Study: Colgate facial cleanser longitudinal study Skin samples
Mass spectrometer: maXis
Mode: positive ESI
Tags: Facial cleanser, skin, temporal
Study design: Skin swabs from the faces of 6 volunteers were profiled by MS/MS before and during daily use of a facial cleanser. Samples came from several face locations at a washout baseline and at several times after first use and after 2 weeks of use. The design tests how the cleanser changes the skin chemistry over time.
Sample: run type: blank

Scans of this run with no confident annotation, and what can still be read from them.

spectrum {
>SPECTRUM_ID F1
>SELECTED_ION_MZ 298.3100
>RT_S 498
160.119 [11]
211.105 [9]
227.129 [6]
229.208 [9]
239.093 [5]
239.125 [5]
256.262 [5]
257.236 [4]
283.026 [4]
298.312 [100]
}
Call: Tentative composition C19H40NO+.

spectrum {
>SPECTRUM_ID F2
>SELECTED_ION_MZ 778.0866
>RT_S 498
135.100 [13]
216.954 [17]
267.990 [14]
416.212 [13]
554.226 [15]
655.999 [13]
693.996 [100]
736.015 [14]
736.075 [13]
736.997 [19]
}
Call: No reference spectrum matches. No formula scored well. Mass differences fit C2H2O to 736.075. By mass alone: 135.100 C6H15O3+.

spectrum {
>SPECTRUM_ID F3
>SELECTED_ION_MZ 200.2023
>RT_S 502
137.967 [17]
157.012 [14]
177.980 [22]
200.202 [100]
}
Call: Tentative composition C12H26NO+. A better scan would help confirm this.

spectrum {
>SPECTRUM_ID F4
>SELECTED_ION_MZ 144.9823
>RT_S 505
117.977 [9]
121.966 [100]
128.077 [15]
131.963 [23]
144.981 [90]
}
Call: Tentative composition C5H2N2NaS+. A better scan would help confirm this. Much of the strong signal is not assigned to this ion.

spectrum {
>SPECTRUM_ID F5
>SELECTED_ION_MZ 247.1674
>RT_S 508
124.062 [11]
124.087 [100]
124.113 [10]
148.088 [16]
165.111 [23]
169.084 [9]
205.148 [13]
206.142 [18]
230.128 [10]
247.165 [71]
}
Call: Tentative composition C12H19N6+. A better scan would help confirm this.
Assigned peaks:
  124.087 C6H10N3+ loss of C6H9N3
  124.113 C8H14N+ loss of C4H5N5
  148.088 C8H10N3+ loss of C4H9N3
  247.165 precursor

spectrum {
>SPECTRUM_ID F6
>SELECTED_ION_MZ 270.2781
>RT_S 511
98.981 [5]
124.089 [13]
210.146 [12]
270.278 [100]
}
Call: Tentative composition C17H36NO+. A better scan would help confirm this.

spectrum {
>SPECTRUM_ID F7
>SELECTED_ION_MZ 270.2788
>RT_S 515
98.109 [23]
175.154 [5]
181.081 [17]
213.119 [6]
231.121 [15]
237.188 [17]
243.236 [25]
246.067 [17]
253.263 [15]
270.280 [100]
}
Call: Tentative composition C17H36NO+. A better scan would help confirm this.

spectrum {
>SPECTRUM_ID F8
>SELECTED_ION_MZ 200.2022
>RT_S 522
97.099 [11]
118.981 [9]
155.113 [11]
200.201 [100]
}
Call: Tentative composition C12H26NO+. A better scan would help confirm this.

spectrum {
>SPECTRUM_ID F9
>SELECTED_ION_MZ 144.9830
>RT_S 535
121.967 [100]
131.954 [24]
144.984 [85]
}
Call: Tentative composition C5H2N2NaS+. A better scan would help confirm this. Much of the strong signal is not assigned to this ion.

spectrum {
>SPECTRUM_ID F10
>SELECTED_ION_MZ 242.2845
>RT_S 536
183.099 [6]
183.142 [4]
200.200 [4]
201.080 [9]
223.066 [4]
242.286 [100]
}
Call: Tentative composition C16H36N+.

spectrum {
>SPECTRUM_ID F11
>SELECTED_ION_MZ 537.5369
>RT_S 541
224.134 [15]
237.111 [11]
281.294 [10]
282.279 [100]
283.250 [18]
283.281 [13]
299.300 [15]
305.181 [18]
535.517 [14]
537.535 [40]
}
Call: Tentative composition C34H69N2O2+.
Structure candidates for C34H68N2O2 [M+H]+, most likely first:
  N-[2-(hexadecanoylamino)ethyl]hexadecanamide, CCCCCCCCCCCCCCCC(=O)NCCNC(=O)CCCCCCCCCCCCCCC (0.38)
  2-hexyl-N-[2-(2-hexyldecanoylamino)ethyl]decanamide, CCCCCCCCC(CCCCCC)C(=O)NCCNC(=O)C(CCCCCC)CCCCCCCC (0.06)
  other (0.56)
Assigned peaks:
  281.294 C18H37N2+
  282.279 C18H36NO+
  537.535 precursor

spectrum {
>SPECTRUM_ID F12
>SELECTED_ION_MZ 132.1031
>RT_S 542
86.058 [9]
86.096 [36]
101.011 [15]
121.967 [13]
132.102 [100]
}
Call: Likely formula C6H13NO2 ([M+H]+, ion C6H14NO2+).

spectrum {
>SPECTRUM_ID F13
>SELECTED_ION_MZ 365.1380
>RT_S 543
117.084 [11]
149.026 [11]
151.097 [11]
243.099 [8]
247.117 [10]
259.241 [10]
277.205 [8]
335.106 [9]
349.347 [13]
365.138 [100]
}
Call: Tentative composition C20H22NaO5+. A better scan would help confirm this.

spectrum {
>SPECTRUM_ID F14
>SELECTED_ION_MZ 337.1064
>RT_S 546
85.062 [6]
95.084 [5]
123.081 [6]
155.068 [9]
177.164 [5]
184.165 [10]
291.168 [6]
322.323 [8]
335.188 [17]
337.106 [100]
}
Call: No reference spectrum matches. No formula scored well. By mass alone: 123.081 C8H11O+.

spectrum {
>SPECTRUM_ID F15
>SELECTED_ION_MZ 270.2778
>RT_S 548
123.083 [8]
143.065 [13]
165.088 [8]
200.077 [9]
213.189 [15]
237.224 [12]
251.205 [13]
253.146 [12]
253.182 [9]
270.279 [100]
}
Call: Tentative composition C17H36NO+. A better scan would help confirm this.

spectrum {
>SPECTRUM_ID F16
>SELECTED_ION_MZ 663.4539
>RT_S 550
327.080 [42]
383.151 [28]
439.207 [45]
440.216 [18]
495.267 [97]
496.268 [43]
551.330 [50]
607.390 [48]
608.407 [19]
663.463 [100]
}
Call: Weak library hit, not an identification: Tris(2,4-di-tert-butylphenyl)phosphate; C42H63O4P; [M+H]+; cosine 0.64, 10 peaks. No formula scored well. Mass differences fit C4H8 to 607.390.

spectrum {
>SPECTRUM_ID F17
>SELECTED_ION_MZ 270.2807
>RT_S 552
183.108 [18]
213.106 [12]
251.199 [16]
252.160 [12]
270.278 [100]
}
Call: Tentative composition C17H36NO+. A better scan would help confirm this.

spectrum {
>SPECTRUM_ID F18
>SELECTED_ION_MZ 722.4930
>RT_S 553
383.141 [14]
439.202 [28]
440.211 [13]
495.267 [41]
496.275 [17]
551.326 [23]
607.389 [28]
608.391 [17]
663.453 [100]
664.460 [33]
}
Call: Tentative composition C44H69NO5P+.
Assigned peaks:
  439.202 C26H32O4P+
  495.267 C30H40O4P+
  551.326 C34H48O4P+ loss of C10H21NO
  607.389 C38H56O4P+ loss of C6H13NO
  663.453 C42H64O4P+ loss of C2H5NO

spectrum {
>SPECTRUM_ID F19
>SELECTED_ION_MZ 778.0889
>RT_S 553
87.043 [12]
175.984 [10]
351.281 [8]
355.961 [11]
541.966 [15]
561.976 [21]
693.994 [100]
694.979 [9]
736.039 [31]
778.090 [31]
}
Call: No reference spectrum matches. No formula scored well. Mass differences fit C3H6 to 736.039. By mass alone: 87.043 C4H7O2+.

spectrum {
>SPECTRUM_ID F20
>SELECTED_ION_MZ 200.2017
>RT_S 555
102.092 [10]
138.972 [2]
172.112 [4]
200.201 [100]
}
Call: Tentative composition C12H26NO+.
Structure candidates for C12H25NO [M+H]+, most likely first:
  Dodecanamide, CCCCCCCCCCCC(N)=O (0.32)
  other (0.68)
Assigned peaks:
  102.092 C5H12NO+ loss of C7H14
  200.201 precursor

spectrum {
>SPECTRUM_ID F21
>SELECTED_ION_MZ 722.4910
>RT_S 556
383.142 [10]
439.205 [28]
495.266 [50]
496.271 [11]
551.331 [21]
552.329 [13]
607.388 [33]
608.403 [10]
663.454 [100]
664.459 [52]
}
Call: Tentative composition C44H69NO5P+.
Assigned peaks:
  439.205 C26H32O4P+
  495.266 C30H40O4P+
  551.331 C34H48O4P+ loss of C10H21NO
  607.388 C38H56O4P+ loss of C6H13NO
  663.454 C42H64O4P+ loss of C2H5NO

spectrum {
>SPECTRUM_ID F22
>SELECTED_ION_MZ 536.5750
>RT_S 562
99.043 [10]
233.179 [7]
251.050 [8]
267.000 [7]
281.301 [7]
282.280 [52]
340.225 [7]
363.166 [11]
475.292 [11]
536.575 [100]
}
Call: Tentative composition C36H74NO+.

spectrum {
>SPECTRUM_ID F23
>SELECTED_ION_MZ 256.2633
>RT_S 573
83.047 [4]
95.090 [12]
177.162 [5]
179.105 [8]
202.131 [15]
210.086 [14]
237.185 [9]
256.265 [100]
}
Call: Tentative composition C16H34NO+.

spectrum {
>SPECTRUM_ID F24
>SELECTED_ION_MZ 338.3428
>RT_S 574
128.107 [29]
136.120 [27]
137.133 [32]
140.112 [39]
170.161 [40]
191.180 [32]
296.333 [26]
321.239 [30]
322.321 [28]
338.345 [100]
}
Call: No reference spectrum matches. No formula scored well. Mass differences fit C2H2O to 296.333. By mass alone: 137.133 C10H17+.

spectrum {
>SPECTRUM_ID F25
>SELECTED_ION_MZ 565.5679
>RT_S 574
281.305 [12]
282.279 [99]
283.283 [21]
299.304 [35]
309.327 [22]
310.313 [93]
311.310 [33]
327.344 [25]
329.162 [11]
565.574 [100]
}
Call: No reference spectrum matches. No formula scored well.

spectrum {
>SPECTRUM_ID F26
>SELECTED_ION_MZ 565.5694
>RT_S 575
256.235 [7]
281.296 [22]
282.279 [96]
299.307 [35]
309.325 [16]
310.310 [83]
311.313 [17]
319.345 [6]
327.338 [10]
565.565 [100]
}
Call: Likely N-[2-(hexadecanoylamino)ethyl]octadecanamide, CCCCCCCCCCCCCCCCCC(=O)NCCNC(=O)CCCCCCCCCCCCCCC or a close isomer (C36H72N2O2, [M+H]+).
Structure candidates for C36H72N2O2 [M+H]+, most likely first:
  N-[2-(hexadecanoylamino)ethyl]octadecanamide, CCCCCCCCCCCCCCCCCC(=O)NCCNC(=O)CCCCCCCCCCCCCCC (0.71)
  other (0.29)
Assigned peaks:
  281.296 C18H37N2+
  282.279 C18H36NO+
  299.307 C18H39N2O+
  309.325 C20H41N2+
  310.310 C20H40NO+
  327.338 C20H43N2O+
  565.565 precursor

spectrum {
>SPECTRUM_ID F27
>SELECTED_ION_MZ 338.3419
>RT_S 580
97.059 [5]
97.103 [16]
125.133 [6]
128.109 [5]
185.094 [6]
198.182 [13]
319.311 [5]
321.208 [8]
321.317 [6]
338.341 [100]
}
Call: The ion is C22H44NO+. A better scan would help confirm this.

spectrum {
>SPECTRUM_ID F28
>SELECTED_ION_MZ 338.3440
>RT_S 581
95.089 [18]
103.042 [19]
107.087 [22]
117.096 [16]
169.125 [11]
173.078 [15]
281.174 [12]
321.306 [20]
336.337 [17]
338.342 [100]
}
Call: Tentative composition C22H44NO+. A better scan would help confirm this.

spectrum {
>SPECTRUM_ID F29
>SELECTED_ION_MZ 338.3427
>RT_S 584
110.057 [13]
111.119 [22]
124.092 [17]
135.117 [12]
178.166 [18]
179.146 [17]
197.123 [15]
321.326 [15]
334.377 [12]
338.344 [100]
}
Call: The ion is C22H44NO+. A better scan would help confirm this.

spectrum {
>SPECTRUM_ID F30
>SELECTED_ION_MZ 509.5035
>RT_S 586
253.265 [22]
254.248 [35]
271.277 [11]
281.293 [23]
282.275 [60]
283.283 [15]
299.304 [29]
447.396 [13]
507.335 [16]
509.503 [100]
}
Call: Tentative composition C32H65N2O2+. A better scan would help confirm this.

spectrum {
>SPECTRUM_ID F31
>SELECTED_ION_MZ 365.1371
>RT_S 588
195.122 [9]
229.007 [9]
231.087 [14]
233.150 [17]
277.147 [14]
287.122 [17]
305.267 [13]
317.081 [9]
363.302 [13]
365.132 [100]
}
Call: Tentative composition C20H22NaO5+. Another ion of the same compound would help confirm this.

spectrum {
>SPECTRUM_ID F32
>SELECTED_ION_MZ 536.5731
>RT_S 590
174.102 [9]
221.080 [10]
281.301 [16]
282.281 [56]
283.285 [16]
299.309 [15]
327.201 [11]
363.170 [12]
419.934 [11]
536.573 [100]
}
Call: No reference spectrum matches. No formula scored well.

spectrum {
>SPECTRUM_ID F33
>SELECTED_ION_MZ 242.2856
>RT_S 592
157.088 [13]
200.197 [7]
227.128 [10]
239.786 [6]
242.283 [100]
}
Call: The ion is C16H36N+. A better scan would help confirm this.

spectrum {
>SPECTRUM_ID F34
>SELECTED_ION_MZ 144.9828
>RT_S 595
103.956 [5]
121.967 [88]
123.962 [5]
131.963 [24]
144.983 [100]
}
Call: Tentative composition C5H2N2NaS+. A better scan would help confirm this. Much of the strong signal is not assigned to this ion.

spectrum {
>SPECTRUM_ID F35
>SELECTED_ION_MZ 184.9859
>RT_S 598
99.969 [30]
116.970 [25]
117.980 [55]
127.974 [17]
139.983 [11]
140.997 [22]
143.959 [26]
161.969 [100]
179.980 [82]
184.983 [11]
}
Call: Likely inorganic or metal-containing ion.

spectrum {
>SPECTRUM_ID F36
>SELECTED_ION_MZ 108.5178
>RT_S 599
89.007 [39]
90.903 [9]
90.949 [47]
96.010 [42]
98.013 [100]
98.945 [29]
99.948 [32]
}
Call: Likely inorganic or metal-containing ion. A better scan would help confirm this.
